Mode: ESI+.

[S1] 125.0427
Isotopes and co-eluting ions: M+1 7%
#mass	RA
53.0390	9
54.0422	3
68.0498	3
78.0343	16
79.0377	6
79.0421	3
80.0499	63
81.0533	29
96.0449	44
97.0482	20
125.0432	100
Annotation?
[M+H]+ of C6H5NO2, probably nicotinic acid, O=C(O)c1cccnc1. What was isolated is the M+1 isotope of that ion. (p = 0.70). RT 147 s. Collision energy 35.

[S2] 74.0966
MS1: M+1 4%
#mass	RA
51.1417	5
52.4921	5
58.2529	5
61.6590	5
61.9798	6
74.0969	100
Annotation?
Ion formula C4H12N+; adduct and structure open. Possibly formed in the source. RT 146 s. Collision energy 35.

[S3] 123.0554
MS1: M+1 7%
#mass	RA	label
53.0388	10	C4H5+ loss of C2H2N2O
78.0341	6	C5H4N+ loss of CH3NO
78.8962	6
80.0499	85	C5H6N+ loss of HNCO
82.0529	8
91.9953	7
94.9534	5
96.0446	18	C5H6NO+ loss of HCN
99.0587	7
123.0559	100	C6H7N2O+ (precursor)
What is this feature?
[M+H]+ of C6H6N2O; a weak lead is Nicotinamide, NC(=O)c1cccnc1 or something close to it. Likely class: Pyridines and derivatives. (p = 0.60). RT 146 s. Collision energy 35.
Chance of each structure for C6H6N2O [M+H]+: Nicotinamide, NC(=O)c1cccnc1 (0.43); Isonicotinamide, NC(=O)c1ccncc1 (0.04); not listed (0.53)

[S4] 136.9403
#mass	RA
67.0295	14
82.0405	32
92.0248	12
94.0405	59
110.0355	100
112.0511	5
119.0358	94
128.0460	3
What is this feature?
Not annotated. The spectrum may be mixed. RT 149 s. Collision energy 35.

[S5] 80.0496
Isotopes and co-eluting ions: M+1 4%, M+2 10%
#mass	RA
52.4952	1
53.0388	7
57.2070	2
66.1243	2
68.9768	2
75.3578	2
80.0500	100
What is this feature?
Ion formula C5H6N+; adduct and structure open. This scan alone may not settle the call. RT 151 s. Collision energy 35.

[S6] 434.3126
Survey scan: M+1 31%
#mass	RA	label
59.0608	100	C2H7N2+
70.9680	2
112.8960	3
114.8938	3
397.8130	2
434.3140	3	C23H40N5O3+ (precursor)
Identity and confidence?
Tentative composition C23H40N5O3+. This ion alone may not settle the call. (p = 0.68). RT 151 s. Collision energy 35.

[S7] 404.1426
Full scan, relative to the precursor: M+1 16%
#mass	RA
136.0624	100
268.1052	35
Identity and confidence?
No annotation. RT 153 s. Collision energy 35.

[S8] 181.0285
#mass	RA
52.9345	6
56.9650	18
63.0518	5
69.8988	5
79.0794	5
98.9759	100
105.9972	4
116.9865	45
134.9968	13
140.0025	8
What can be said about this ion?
Likely inorganic or metal-containing ion. (p = 0.80). RT 149 s. Collision energy 35.

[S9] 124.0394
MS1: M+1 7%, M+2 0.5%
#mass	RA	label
68.0499	3	C4H6N+ loss of C2O2
78.0343	2	C5H4N+ loss of CH2O2
79.0421	1
80.0500	47	C5H6N+ loss of CO2
96.0450	40	C5H6NO+ loss of CO
124.0401	100	C6H6NO2+ (precursor)
What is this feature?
Likely nicotinic acid, O=C(O)c1cccnc1 or a close isomer (C6H5NO2, [M+H]+). (p = 0.75). RT 146 s. Collision energy 35.
Chance of each structure for C6H5NO2 [M+H]+: nicotinic acid, O=C(O)c1cccnc1 (0.48); Isonicotinic acid, O=C(O)c1ccncc1 (0.07); 1,4-dihydrofuro[3,4-b]pyrrol-6-one, O=C1OCc2cc[nH]c21 (0.03); not listed (0.42)

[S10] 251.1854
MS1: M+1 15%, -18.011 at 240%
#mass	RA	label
57.0337	15	C3H5O+
59.0496	100	C3H7O+
64.0196	5
149.9770	6
149.9949	5
150.0056	7
197.2033	5
What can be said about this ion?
Tentatively Tetrapropylene glycol, CC(O)COC(C)COC(C)COC(C)CO (C12H26O5, [M+H]+). Likely class: Organooxygen compounds. (p = 0.51). RT 146 s. Collision energy 35.
Chance of each structure for C12H26O5 [M+H]+: Tetrapropylene glycol, CC(O)COC(C)COC(C)COC(C)CO (0.51); CC(O)COC(C)COCC(C)OCC(C)O (0.06); 1-[2-[2-(2-hydroxypropoxy)propoxy]propoxy]propan-2-ol, CC(O)COCC(C)OCC(C)OCC(C)O (0.05); CC(O)COCC(C)OC(C)COCC(C)O (0.05); 3-[3-[3-(3-hydroxypropoxy)propoxy]propoxy]propan-1-ol, OCCCOCCCOCCCOCCCO (0.05); not listed (0.28)

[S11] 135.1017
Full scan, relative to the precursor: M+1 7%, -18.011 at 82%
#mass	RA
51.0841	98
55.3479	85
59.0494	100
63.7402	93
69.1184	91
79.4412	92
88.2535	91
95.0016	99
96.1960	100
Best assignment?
Ion formula C6H15O3+; adduct and structure open. This scan alone may not settle the call. Much of the strong signal is not assigned to this ion. RT 150 s. Collision energy 35.

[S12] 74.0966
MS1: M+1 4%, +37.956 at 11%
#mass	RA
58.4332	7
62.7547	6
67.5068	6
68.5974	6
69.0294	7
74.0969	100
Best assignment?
Ion formula C4H12N+; adduct and structure open. Possibly formed in the source. RT 151 s. Collision energy 35.

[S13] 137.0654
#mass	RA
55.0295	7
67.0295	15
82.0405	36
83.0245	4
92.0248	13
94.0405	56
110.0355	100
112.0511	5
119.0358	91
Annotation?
Tentative composition C5H6N5+. What was isolated is the M+1 isotope of that ion. (p = 0.84) The spectrum may be mixed. RT 153 s. Collision energy 35.

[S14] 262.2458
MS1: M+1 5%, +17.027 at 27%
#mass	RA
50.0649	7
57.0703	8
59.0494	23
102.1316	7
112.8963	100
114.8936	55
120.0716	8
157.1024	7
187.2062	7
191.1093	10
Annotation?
Ion formula C15H33O3+; adduct and structure open. What was isolated is the M+1 isotope of that ion. RT 153 s. Collision energy 35.

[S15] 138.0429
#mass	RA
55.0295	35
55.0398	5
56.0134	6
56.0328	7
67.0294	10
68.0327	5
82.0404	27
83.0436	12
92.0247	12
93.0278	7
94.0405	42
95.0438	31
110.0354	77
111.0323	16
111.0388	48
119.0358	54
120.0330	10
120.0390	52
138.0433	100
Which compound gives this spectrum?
No confident match or formula. The spectrum may be mixed. RT 148 s. Collision energy 35.

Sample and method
Organism: Vibrio cholerae
MS platform: Thermo Fusion Orbitrap
Method: hilic pos
Strain: N16961 background
Material: bacterial cells
Sample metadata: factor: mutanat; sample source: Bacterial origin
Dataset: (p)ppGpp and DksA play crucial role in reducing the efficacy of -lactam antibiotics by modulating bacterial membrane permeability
